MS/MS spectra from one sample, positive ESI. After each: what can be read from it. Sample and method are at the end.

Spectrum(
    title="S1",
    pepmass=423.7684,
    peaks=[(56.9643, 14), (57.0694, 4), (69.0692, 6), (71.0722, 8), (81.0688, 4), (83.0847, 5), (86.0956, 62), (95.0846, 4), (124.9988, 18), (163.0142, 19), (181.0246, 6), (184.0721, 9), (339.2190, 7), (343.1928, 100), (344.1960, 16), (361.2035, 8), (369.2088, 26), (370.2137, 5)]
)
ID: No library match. Formula: undetermined. Small ions: 86.0956 C5H12N+, 69.0692 C5H9+. Retention time: 13.2 min.

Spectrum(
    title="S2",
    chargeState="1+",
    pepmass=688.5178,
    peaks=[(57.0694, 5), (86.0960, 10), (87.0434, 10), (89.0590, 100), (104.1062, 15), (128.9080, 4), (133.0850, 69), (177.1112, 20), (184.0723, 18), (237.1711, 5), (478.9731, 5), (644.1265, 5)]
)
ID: Tentatively CCCCCCCCCCCCOCCOCCOCCOCCOCCOCCOCCOCCOCCOCCOCCO or a related isomer (C34H70O12, [M+NH4]+). Confidence 0.59. Retention time: 13.1 min.
Peak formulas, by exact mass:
- 184.0723: C9H12O4+•
- 177.1112: C8H17O4+
- 133.0850: C6H13O3+
- 89.0590: C4H9O2+
- 87.0434: C4H7O2+
- 57.0694: C4H9+
Ranked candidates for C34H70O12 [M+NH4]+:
- CCCCCCCCCCCCOCCOCCOCCOCCOCCOCCOCCOCCOCCOCCOCCO 59%
- other 41%

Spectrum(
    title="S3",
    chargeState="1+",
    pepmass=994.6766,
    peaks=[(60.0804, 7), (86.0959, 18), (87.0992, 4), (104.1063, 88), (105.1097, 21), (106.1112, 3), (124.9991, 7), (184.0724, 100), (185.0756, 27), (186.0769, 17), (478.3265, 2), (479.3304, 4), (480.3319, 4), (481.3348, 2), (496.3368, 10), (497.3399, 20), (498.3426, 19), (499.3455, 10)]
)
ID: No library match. Formula: undetermined. Small ions: 104.1063 C5H14NO+, 86.0959 C5H12N+, 60.0804 C3H10N+. Possible markers: 104.1063 (choline). Retention time: 13.2 min.

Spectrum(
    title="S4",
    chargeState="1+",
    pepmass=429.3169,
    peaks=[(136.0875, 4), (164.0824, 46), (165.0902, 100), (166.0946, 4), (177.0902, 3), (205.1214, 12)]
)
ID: Likely siloxane background ion. This scan alone may not settle the call. Confidence 0.93. Retention time: 13.2 min.

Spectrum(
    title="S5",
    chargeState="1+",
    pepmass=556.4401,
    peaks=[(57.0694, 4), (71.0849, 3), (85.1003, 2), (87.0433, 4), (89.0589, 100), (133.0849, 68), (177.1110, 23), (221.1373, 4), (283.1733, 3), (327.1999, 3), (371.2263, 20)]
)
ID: [M+NH4]+ of C28H58O9; probably Octaethylene glycol monododecyl ether, CCCCCCCCCCCCOCCOCCOCCOCCOCCOCCOCCOCCO or a near isomer. Confidence 0.71. Retention time: 13.1 min.
Peak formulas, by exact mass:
- 177.1110: C8H17O4+
- 133.0849: C6H13O3+
- 89.0589: C4H9O2+
- 57.0694: C4H9+
Ranked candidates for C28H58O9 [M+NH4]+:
- Octaethylene glycol monododecyl ether, CCCCCCCCCCCCOCCOCCOCCOCCOCCOCCOCCOCCO 71%
- other 29%

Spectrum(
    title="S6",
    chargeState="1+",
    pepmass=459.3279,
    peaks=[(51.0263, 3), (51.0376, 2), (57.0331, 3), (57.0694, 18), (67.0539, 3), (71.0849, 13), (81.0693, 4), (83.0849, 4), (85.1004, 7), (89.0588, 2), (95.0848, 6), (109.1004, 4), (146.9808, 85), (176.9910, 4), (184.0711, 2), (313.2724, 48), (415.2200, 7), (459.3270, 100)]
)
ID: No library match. Formula: undetermined. Small ions: 109.1004 C8H13+, 95.0848 C7H11+, 85.1004 C6H13+, 71.0849 C5H11+, 57.0694 C4H9+. Retention time: 13.2 min.

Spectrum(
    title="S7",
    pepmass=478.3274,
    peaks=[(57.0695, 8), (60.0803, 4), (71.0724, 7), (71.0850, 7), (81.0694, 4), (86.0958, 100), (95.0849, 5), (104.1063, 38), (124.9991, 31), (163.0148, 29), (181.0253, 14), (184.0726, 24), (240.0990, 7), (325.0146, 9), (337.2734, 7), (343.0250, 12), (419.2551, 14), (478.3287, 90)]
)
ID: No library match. Formula: undetermined. Small ions: 104.1063 C5H14NO+, 86.0958 C5H12N+, 71.0850 C5H11+, 57.0695 C4H9+. Possible markers: 104.1063 (choline). Retention time: 13.1 min.

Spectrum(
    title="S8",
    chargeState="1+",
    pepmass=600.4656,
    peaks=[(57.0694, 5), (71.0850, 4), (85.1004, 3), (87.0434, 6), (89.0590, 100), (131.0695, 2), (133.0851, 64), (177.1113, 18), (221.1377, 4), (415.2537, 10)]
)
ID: [M+NH4]+ of C30H62O10; probably Polidocanol, CCCCCCCCCCCCOCCOCCOCCOCCOCCOCCOCCOCCOCCO or a near isomer. Confidence 0.86. Retention time: 13.1 min.
Peak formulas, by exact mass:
- 177.1113: C8H17O4+
- 133.0851: C6H13O3+
- 89.0590: C4H9O2+
- 87.0434: C4H7O2+
- 57.0694: C4H9+
Ranked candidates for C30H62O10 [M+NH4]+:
- Polidocanol, CCCCCCCCCCCCOCCOCCOCCOCCOCCOCCOCCOCCOCCO 86%
- other 14%

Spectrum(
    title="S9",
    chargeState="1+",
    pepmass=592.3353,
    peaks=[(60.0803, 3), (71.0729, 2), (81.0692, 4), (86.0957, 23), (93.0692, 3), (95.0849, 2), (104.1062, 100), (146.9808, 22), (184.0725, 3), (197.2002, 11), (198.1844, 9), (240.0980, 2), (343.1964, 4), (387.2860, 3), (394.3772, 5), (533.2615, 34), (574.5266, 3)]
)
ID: Probably LPC 22:5, C30H52NO7P, as [M+Na]+. Confidence 0.87. Retention time: 13.1 min.
Peak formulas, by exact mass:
- 533.2615: C27H43NaO7P+
- 198.1844: C12H24NO+
- 146.9808: C2H5NaO4P+
- 104.1062: C5H14NO+
- 86.0957: C5H12N+
- 81.0692: C6H9+

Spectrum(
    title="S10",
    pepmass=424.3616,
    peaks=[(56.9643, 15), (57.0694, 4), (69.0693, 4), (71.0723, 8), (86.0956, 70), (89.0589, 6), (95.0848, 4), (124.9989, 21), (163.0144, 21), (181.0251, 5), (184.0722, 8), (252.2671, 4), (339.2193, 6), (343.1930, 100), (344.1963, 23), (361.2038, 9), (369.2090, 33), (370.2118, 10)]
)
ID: Best ion formula, uncertain: C22H50NO6+. The call may need more than this one scan. Much of the strong signal is not assigned to this ion. Retention time: 13.2 min.

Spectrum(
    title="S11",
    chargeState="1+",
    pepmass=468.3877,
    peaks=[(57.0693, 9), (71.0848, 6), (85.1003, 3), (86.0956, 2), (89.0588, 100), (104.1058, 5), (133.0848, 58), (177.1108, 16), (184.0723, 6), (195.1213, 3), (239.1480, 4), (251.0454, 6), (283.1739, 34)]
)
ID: Ion C24H54NO7+, likely [M+NH4]+ of C24H50O7; structure open. Confidence 0.83. Retention time: 13.1 min.
Peak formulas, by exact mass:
- 283.1739: C12H27O7+
- 71.0848: C5H11+
- 57.0693: C4H9+
Ranked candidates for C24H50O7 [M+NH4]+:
- Hexaethylene glycol monododecyl ether, CCCCCCCCCCCCOCCOCCOCCOCCOCCOCCO 38%
- CCCCCCCCCCC(C)OCCOCCOCCOCCOCCOCCO (in silico) 5%
- other 57%

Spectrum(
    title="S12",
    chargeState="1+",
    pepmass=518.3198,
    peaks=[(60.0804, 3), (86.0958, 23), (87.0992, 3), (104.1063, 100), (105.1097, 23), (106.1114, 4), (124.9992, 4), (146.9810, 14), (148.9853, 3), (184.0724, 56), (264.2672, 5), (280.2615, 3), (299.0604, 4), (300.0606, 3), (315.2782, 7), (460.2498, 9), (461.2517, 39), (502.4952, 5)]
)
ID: Probably LPC 16:0, C24H50NO7P, as [M+Na]+. Confidence 0.85. Retention time: 13.2 min.
Peak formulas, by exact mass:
- 264.2672: C18H34N+
- 146.9810: C2H5NaO4P+
- 104.1063: C5H14NO+
- 86.0958: C5H12N+

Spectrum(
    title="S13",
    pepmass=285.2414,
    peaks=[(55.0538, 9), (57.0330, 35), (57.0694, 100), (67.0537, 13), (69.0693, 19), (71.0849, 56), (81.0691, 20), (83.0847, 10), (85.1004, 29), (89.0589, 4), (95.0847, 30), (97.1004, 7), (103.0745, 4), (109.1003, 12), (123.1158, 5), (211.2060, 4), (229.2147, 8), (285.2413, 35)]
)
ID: Ion C17H33O3+, likely [M+H-H2O]+ of C17H34O4; structure open. Confidence 0.86. Retention time: 13.2 min.
Peak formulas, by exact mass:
- 285.2413: C17H33O3+ precursor
- 229.2147: C14H29O2+
- 123.1158: C9H15+
- 109.1003: C8H13+
- 103.0745: C5H11O2+
- 97.1004: C7H13+
- 95.0847: C7H11+
- 85.1004: C6H13+
- 83.0847: C6H11+
- 81.0691: C6H9+
- 71.0849: C5H11+
- 69.0693: C5H9+
- 67.0537: C5H7+
- 57.0694: C4H9+
- 57.0330: C3H5O+
- 55.0538: C4H7+

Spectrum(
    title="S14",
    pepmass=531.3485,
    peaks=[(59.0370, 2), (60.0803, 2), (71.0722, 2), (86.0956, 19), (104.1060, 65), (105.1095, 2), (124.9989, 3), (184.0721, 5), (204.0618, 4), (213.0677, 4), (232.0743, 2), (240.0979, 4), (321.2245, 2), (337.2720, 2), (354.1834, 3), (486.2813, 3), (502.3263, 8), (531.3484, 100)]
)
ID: Best ion formula, uncertain: C24H47N6O7+. The call may need more than this one scan. Confidence 0.63. Retention time: 13.1 min.
Peak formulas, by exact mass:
- 531.3484: C24H47N6O7+ precursor
- 213.0677: C17H9+
- 104.1060: C5H14NO+
- 86.0956: C5H12N+

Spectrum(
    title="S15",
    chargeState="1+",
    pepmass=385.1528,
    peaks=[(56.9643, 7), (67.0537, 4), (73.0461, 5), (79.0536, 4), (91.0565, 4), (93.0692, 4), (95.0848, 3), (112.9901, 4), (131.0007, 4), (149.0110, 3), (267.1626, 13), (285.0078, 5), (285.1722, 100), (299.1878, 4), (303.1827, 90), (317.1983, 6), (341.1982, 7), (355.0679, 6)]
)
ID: The ion is C20H27NaO4P+. This scan alone may not settle the call. Much of the strong signal is not assigned to this ion. Retention time: 13.2 min.

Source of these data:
Organism: Homo sapiens
MS platform: Orbitrap Fusion Lumos
Preparation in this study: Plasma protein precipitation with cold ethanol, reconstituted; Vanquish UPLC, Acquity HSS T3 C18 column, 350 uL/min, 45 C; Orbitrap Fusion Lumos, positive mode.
Extract: cold ethanol protein precipitation
Material: plasma (NIST RM 8231 suite)
Method: C18 HSS T3, positive mode
Group: suite 3 material B
Dataset: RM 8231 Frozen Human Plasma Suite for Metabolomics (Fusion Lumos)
